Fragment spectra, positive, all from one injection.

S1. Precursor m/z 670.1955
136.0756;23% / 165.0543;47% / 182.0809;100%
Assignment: Ranked ion formulas (unconfirmed): C27H37NNaO17+, score 0.51; C22H41NO20P+, score 0.20. Top candidate: [M+Na]+ of C27H37NO17. Under C27H37NNaO17+: peaks explained: 182.0809 C9H12NO3+, 165.0543 C9H9O3+, 136.0756 C8H10NO+. RT = 1.9 min

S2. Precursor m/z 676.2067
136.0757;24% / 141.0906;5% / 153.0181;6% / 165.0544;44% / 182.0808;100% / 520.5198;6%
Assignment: Small ions: 136.0757 C8H10NO+. Ranked ion formulas (unconfirmed): C28H38NO18+, score 0.42; C26H39NNaO18+, score 0.35; C21H43NO21P+, score 0.21. RT = 2.3 min

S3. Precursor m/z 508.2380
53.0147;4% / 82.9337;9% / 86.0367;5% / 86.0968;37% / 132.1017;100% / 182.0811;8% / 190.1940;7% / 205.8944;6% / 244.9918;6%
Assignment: Ranked ion formulas (unconfirmed): C22H38NO12+, score 0.63. Under C22H38NO12+: fragments: 244.9918 C8H5O9+, 182.0811 C9H12NO3+. RT = 2.3 min

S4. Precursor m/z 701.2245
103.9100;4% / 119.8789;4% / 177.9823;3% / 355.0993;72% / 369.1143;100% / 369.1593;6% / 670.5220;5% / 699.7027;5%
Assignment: Ranked ion formulas (unconfirmed): C26H41N2O20+, score 0.15. RT = 2.7 min

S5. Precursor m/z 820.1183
127.0389;4% / 185.0080;4% / 259.0235;14% "C13H7O6+" / 260.0308;6% / 261.0390;49% "C13H9O6+" / 287.0163;4% / 427.0287;100% "C20H11O11+" / 434.9968;3% / 445.0390;56% "C20H13O12+" / 453.0078;89% / 471.0182;53% "C21H11O13+" / 513.0272;7% "C23H13O14+" / 597.0443;4% / 615.0605;11% "C27H19O17+" / 633.0674;9%
Assignment: Likely formula C34H26O23 ([M+NH4]+, ion C34H30NO23+). Class: Tannins. RT = 3.7 min.
Candidates for C34H26O23 [M+NH4]+, with the chance of each: Mallotinic acid, O=C(OC1OC2COC(=O)c3cc(O)c(O)c(O)c3-c3c(cc(Oc4c(C(=O)O)cc(O)c(O)c4O)c(O)c3O)C(=O)OC(C2O)C1O)c1cc(O)c(O)c(O)c1: 12%; O=C(OC1OC2COC(=O)c3cc(Oc4c(C(=O)O)cc(O)c(O)c4O)c(O)c(O)c3-c3c(cc(O)c(O)c3O)C(=O)OC2C(O)C1O)c1cc(O)c(O)c(O)c1: 5%; O=C(OC1C(O)OC2COC(=O)c3cc(O)c(O)c(O)c3-c3c(cc(Oc4c(C(=O)O)cc(O)c(O)c4O)c(O)c3O)C(=O)OC2C1O)c1cc(O)c(O)c(O)c1: 4%; something else: 79%

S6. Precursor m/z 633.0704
79.9867;4% / 85.0289;6% "C4H5O2+" / 94.0367;5% / 127.0388;15% "C6H7O3+" / 153.0184;5% "C7H5O4+" / 185.0070;11% "C7H5O6+" / 185.1562;4% / 259.0227;12% "C13H7O6+" / 260.0294;9% / 261.0386;51% "C13H9O6+" / 287.0180;7% / 427.0291;100% "C20H11O11+" / 434.9984;5% / 445.0387;15% "C20H13O12+" / 453.0079;90% / 471.0186;39% "C21H11O13+" / 600.1251;5%
Assignment: Likely formula C27H20O18 ([M+H]+, ion C27H21O18+). Class: Tannins. RT = 3.7 min

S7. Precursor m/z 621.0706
69.0340;6% "C4H5O+" / 81.0340;7% "C5H5O+" / 109.0286;11% "C6H5O2+" / 127.0390;11% "C6H7O3+" / 193.0128;11% "C9H5O5+" / 221.0076;100% / 239.0186;5% "C10H7O7+" / 365.0502;4% / 431.0233;5% "C19H11O12+" / 459.0185;5% "C20H11O13+" / 477.0286;4% "C20H13O14+" / 603.0627;4% / 621.0712;9% "C26H21O18+ precursor"
Assignment: Ion formula probably C26H21O18+. RT = 4.0 min

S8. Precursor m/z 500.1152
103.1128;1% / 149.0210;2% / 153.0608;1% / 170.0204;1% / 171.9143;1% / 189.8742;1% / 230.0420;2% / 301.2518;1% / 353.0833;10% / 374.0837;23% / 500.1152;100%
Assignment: Ranked ion formulas (unconfirmed): C22H23NNaO11+, score 0.16. RT = 4.1 min

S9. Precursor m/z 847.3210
85.0288;25% "C4H5O2+" / 97.0286;5% "C5H5O2+" / 127.0391;12% "C6H7O3+" / 145.0493;44% "C6H9O4+" / 163.0598;17% "C6H11O5+" / 219.1012;100% "C13H15O3+" / 325.1122;3%
Assignment: [M+H]+ of C38H54O21; a weak lead is COc1cc(C2OCC(Cc3ccc(OC4OC(CO)C(O)C(O)C4OC4OC(CO)C(O)C(O)C4O)c(OC)c3)C2CO)ccc1OC1OC(CO)C(O)C(O)C1O or something close to it. Class: Lignan glycosides. RT = 4.3 min

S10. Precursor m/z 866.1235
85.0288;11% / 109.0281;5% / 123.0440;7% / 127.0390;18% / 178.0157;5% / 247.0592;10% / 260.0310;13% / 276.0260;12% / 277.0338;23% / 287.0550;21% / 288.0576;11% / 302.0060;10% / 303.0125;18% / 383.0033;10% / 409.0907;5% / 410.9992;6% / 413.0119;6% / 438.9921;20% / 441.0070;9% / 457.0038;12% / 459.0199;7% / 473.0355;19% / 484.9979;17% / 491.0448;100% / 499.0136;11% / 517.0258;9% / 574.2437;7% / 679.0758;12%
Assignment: Small ions: 127.0390 C6H7O3+, 123.0440 C7H7O2+, 85.0288 C4H5O2+. RT = 4.3 min

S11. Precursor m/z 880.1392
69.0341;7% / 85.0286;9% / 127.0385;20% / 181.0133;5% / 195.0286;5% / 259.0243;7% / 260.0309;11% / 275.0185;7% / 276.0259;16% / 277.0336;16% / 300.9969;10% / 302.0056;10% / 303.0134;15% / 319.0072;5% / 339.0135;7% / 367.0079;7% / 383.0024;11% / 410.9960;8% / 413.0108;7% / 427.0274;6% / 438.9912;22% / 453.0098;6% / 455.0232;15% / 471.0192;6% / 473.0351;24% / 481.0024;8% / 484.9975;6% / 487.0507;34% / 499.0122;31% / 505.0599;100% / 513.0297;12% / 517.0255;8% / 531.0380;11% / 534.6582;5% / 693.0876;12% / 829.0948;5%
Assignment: Small ions: 85.0286 C4H5O2+, 69.0341 C4H5O+. RT = 4.6 min

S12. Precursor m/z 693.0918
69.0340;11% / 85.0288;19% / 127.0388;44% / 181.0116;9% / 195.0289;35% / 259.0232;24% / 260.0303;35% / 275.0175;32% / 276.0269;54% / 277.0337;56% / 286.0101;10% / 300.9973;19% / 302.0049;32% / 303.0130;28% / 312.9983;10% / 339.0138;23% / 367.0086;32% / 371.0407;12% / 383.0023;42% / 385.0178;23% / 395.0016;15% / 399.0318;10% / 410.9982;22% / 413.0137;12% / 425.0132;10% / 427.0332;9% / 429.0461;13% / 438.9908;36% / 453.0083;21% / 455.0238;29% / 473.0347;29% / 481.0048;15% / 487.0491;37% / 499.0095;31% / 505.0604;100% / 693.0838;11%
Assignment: Ranked ion formulas (unconfirmed): C29H25O20+, score 0.70; C27H26NaO20+, score 0.18. Top candidate: [M+H]+ of C29H24O20. Under C29H25O20+: fragments: 505.0604 C22H17O14+, 487.0491 C22H15O13+, 473.0347 C21H13O13+, 455.0238 C21H11O12+, 429.0461 C20H13O11+, 427.0332 C13H15O16+, 371.0407 C18H11O9+, 277.0337 C13H9O7+, 275.0175 C13H7O7+, 259.0232 C13H7O6+, 195.0289 C9H7O5+, 127.0388 C6H7O3+, 85.0288 C4H5O2+, 69.0340 C4H5O+. RT = 4.6 min

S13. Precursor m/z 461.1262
69.0341;7% "C4H5O+" / 83.0495;7% "C5H7O+" / 85.0288;11% "C4H5O2+" / 111.0442;11% "C6H7O2+" / 127.0390;6% "C6H7O3+" / 129.0545;5% "C6H9O3+" / 153.0180;100% "C7H5O4+" / 171.0280;4% / 221.0436;3% / 299.0754;23% "C13H15O8+" / 311.0910;7% "C18H15O5+" / 341.1016;9% / 365.1008;6% / 425.1202;3%
Assignment: Ion formula probably C19H25O13+. A better scan would help confirm this. RT = 4.8 min

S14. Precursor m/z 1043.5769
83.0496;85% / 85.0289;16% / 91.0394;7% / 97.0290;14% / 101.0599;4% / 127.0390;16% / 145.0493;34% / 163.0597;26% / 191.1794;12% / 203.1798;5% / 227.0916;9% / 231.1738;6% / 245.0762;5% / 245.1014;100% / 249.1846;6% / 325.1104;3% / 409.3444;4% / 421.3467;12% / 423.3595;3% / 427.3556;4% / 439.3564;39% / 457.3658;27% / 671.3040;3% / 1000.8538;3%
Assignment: Small ions: 127.0390 C6H7O3+, 97.0290 C5H5O2+, 91.0394 C3H7O3+, 85.0289 C4H5O2+, 83.0496 C5H7O+. RT = 5.1 min

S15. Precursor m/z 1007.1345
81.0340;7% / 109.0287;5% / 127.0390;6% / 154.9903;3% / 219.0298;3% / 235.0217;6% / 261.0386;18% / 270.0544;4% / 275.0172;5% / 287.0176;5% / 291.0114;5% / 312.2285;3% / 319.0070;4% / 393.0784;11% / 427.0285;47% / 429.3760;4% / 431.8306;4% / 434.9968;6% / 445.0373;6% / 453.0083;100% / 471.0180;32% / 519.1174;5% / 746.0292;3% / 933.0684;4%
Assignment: Small ions: 127.0390 C6H7O3+, 109.0287 C6H5O2+, 81.0340 C5H5O+. RT = 5.1 min

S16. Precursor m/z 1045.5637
85.0288;13% "C4H5O2+" / 85.0653;6% "C5H9O+" / 91.0390;5% "C3H7O3+" / 97.0287;10% "C5H5O2+" / 105.9439;4% / 127.0390;19% "C6H7O3+" / 145.0494;41% "C6H9O4+" / 147.1164;4% "C11H15+" / 163.0596;13% "C6H11O5+" / 187.0603;10% "C8H11O5+" / 191.1789;34% "C14H23+" / 201.1633;5% "C15H21+" / 202.1657;4% / 203.1426;6% "C14H19O+" / 203.1787;6% "C15H23+" / 205.0708;25% "C8H13O6+" / 207.1730;7% / 229.1066;11% "C11H17O5+" / 231.1744;9% "C16H23O+" / 247.1173;40% "C11H19O6+" / 249.1851;10% "C16H25O2+" / 339.9003;5% / 409.3450;10% "C29H45O+" / 421.3455;18% "C30H45O+" / 427.3557;17% "C29H47O2+" / 439.3562;100% "C30H47O2+" / 457.3655;40% "C30H49O3+" / 517.3804;6% "C39H49+" / 695.3528;5%
Assignment: Ion formula probably C52H85O21+. A better scan would help confirm this. RT = 5.1 min

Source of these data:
Sample origin: Acer saccharum
Mass spectrometer: Orbitrap Fusion
Setting: botanical garden, adult live plants
Study: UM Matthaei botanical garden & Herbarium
